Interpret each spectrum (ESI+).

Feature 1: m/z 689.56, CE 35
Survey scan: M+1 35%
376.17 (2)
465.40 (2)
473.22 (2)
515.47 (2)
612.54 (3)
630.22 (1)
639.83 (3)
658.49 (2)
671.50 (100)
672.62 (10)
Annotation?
Likely inorganic or metal-containing ion. Confidence 0.65. Retention time: 4609 s.

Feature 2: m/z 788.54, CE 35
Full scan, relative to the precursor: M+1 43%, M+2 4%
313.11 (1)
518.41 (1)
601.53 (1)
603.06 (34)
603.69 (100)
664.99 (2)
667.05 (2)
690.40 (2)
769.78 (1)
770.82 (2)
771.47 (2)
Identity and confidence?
Ion formula probably C42H79NO10P+. This scan alone may not settle the call. Retention time: 4612 s.

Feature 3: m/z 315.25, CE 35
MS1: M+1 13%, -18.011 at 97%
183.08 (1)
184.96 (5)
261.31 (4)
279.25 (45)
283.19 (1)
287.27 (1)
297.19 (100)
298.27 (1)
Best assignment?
Ion formula probably C18H35O4+. This ion alone may not settle the call. Retention time: 4620 s.

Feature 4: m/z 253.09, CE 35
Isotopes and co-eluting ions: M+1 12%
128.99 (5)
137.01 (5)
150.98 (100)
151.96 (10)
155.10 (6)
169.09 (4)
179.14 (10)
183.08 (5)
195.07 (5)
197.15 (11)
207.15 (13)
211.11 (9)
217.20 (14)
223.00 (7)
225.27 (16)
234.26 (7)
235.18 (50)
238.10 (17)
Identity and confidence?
Ion formula probably C16H13O3+. This scan alone may not settle the call. Retention time: 4622 s.

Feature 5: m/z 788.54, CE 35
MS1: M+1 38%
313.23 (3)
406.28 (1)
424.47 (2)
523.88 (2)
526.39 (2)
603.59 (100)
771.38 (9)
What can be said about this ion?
Ion formula probably C42H79NO10P+. Confidence 0.65. Retention time: 4650 s.

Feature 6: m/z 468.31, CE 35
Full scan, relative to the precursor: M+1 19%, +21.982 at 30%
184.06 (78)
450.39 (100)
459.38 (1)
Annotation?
Ion formula probably C22H47NO7P+. This scan alone may not settle the call. Retention time: 4659 s.

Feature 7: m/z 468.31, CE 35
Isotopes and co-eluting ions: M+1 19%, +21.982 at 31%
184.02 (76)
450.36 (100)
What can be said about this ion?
Ion formula probably C22H47NO7P+. This scan alone may not settle the call. Retention time: 4660 s.

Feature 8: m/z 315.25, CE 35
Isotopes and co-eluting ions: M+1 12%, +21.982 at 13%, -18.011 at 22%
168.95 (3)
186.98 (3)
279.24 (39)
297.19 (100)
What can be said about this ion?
Ion formula probably C18H35O4+. This scan alone may not settle the call. Retention time: 4663 s.

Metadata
Listed for the study as a whole: food metagenome, blank sample
Mass spectrometer: LTQ-FT (Thermo Fisher Scientific)
This injection: food: Bread; organism: food metagenome
Title: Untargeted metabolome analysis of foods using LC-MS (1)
